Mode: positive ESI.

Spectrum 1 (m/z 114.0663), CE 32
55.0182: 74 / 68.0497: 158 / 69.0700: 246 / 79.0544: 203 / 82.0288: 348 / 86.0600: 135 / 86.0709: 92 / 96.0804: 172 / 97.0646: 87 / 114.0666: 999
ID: Composition C4H8N3O+; not identified further. The spectrum may be mixed. RT = 622 s

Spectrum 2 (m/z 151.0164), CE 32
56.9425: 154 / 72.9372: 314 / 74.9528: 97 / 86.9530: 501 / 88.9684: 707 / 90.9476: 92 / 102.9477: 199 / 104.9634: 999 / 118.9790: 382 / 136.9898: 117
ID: Reads as inorganic or metal-containing ion. Estimated probability 0.80. The spectrum may be mixed. RT = 622 s

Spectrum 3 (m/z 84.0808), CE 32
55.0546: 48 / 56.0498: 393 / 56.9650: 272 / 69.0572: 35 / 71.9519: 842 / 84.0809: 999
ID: Composition C5H10N+; not identified further. The spectrum may be mixed. RT = 622 s

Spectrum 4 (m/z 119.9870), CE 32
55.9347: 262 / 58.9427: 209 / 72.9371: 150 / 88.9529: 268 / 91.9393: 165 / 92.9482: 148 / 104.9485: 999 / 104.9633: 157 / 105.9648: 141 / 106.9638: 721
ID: Reads as inorganic or metal-containing ion. Estimated probability 0.80. The spectrum may be mixed. RT = 622 s

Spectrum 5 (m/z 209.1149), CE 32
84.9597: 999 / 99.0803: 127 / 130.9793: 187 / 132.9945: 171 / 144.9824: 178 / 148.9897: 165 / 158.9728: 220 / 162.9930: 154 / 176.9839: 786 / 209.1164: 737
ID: Composition C10H18NaO3+; not identified further. This ion alone may not settle the call. Some main peaks are unassigned, so the spectrum may be mixed. The spectrum may be mixed. RT = 622 s

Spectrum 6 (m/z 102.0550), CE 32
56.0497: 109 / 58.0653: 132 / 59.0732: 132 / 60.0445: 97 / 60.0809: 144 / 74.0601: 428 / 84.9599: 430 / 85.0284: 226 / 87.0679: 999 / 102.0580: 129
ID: Likely formula C4H7NO2 ([M+H]+, ion C4H8NO2+). The spectrum may be mixed. RT = 622 s

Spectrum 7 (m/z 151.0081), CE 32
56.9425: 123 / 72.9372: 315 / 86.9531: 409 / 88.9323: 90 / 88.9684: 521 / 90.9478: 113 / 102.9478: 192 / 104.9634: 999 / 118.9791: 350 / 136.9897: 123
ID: Reads as inorganic or metal-containing ion. Estimated probability 0.80. RT = 622 s

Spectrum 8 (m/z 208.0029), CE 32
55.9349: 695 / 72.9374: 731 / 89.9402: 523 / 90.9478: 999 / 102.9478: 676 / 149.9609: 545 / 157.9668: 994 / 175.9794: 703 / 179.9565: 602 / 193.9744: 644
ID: Reads as inorganic or metal-containing ion. Estimated probability 0.80. The spectrum may be mixed. RT = 622 s

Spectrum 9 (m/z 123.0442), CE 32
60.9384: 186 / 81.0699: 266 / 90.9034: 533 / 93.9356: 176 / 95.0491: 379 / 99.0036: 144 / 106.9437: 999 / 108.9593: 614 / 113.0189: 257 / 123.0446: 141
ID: Tentative composition C7H7O2+. This spectrum alone may not be enough to confirm it. Some main peaks are unassigned, so the spectrum may be mixed. The spectrum may be mixed. RT = 622 s

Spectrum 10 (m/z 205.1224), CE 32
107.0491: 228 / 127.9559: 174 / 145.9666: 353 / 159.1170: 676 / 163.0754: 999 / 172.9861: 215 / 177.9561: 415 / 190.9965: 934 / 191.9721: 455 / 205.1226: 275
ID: [M+H-H2O]+ of C13H18O3; best candidate, uncertain: 2-Hydroxyibuprofen, CC(C(=O)O)c1ccc(CC(C)(C)O)cc1. Some main peaks are unassigned, so the spectrum may be mixed. The spectrum may be mixed. RT = 623 s

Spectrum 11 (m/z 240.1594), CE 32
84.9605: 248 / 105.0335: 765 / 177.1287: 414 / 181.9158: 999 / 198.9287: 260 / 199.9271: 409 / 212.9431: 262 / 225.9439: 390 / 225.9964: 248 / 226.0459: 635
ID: Tentative composition C13H22NO3+. A better scan would help confirm this. Some main peaks are unassigned, so the spectrum may be mixed. RT = 623 s

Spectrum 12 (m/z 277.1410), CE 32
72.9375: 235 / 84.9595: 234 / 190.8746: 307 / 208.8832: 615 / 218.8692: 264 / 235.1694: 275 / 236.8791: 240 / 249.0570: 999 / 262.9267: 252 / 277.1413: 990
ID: Reads as inorganic or metal-containing ion. A better scan would help confirm this. Estimated probability 0.78. The spectrum may be mixed. RT = 623 s

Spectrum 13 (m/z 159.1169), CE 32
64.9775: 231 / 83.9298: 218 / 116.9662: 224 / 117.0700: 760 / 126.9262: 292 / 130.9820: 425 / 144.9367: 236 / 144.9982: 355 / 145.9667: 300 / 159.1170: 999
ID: Composition C12H15+; not identified further. A better scan would help confirm this. The spectrum may be mixed. RT = 623 s

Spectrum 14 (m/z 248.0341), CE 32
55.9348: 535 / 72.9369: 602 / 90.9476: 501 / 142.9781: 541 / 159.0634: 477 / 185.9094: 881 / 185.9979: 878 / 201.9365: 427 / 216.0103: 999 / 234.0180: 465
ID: Reads as inorganic or metal-containing ion. Estimated probability 0.80. RT = 623 s

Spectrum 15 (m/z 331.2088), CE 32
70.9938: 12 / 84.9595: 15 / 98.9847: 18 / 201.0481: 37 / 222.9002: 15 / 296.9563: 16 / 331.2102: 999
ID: Tentative composition C21H29O3+. What was isolated is the M+2 isotope of that ion. RT = 623 s

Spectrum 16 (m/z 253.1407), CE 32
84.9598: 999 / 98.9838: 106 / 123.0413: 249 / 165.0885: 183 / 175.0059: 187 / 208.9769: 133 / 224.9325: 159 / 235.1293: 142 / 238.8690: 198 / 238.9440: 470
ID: Reads as inorganic or metal-containing ion. Estimated probability 0.80. The spectrum may be mixed. RT = 623 s

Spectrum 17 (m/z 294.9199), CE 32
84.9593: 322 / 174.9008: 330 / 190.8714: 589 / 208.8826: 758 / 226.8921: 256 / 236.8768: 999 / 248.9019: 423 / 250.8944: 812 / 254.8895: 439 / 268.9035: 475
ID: Reads as inorganic or metal-containing ion. Estimated probability 0.80. The spectrum may be mixed. RT = 623 s

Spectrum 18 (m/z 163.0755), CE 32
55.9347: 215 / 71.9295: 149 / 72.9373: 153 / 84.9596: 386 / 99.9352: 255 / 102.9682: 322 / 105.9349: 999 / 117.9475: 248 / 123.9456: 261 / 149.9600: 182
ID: Composition C10H11O2+; not identified further. Possibly formed in the source. Some main peaks are unassigned, so the spectrum may be mixed. The spectrum may be mixed. RT = 624 s

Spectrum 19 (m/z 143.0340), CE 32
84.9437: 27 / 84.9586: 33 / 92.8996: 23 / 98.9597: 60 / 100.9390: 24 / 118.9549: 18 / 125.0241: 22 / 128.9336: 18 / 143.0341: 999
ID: Reads as inorganic or metal-containing ion. Estimated probability 0.80. The spectrum may be mixed. RT = 624 s

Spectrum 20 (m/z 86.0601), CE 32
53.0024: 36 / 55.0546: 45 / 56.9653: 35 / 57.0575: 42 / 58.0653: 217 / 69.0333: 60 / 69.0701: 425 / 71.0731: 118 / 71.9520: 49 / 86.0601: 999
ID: Likely formula C4H7NO ([M+H]+, ion C4H8NO+). The spectrum may be mixed. RT = 624 s

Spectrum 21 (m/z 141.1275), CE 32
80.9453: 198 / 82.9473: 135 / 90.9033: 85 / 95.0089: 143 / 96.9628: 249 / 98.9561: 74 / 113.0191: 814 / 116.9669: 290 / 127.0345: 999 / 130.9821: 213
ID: Tentative composition C9H17O+. Some main peaks are unassigned, so the spectrum may be mixed. The spectrum may be mixed. RT = 624 s

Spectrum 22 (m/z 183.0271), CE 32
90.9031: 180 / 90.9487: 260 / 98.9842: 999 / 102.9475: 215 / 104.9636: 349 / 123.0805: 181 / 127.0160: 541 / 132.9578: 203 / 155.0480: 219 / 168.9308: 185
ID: Reads as inorganic or metal-containing ion. Estimated probability 0.80. The spectrum may be mixed. RT = 624 s

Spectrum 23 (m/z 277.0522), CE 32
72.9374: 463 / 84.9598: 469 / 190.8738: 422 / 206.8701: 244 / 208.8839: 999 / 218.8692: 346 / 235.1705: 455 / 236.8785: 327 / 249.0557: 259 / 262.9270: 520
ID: Reads as inorganic or metal-containing ion. Estimated probability 0.80. The spectrum may be mixed. RT = 624 s

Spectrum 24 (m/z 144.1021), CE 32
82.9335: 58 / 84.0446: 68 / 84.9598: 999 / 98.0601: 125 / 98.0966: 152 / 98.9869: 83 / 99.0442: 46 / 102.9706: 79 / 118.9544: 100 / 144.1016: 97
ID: Composition C7H14NO2+; not identified further. Some main peaks are unassigned, so the spectrum may be mixed. RT = 624 s

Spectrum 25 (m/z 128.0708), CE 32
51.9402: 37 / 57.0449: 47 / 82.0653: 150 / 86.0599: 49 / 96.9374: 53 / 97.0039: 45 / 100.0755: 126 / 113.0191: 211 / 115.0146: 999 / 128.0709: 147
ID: Composition C6H10NO2+; not identified further. A better scan would help confirm this. Some main peaks are unassigned, so the spectrum may be mixed. The spectrum may be mixed. RT = 625 s

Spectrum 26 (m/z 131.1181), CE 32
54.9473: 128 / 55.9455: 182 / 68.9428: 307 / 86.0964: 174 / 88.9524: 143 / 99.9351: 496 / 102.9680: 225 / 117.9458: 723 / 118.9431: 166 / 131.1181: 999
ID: Reads as inorganic or metal-containing ion. Estimated probability 0.80. The spectrum may be mixed. RT = 625 s

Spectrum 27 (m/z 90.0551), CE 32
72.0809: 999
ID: Tentative composition C3H8NO2+. Some main peaks are unassigned, so the spectrum may be mixed. The spectrum may be mixed. RT = 625 s

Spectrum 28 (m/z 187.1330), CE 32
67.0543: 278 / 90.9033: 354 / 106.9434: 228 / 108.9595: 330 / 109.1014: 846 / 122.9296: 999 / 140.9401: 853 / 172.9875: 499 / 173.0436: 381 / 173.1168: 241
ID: Tentative composition C10H19O3+. This ion alone may not settle the call. Some main peaks are unassigned, so the spectrum may be mixed. The spectrum may be mixed. RT = 625 s

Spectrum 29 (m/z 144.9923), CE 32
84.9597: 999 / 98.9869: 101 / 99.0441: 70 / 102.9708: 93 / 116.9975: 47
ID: No confident formula. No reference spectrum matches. The spectrum may be mixed. RT = 625 s

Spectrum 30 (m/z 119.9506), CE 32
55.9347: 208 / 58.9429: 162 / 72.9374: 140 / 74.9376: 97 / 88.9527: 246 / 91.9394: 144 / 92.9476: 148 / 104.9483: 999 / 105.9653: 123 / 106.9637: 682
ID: Reads as inorganic or metal-containing ion. Estimated probability 0.80. The spectrum may be mixed. RT = 625 s

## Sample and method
Organism: Homo sapiens
Instrument: Thermo Q Exactive HF-X Orbitrap
Preparation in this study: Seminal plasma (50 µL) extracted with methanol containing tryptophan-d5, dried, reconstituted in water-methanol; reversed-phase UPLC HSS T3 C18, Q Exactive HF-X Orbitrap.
Material: NIST SRM 1950 blood plasma
Run type: standard
Run details: chromatography: Reversed phase; Acquity UPLC HSS T3 C18 (100 x 2.1mm, 1.8um)
Study: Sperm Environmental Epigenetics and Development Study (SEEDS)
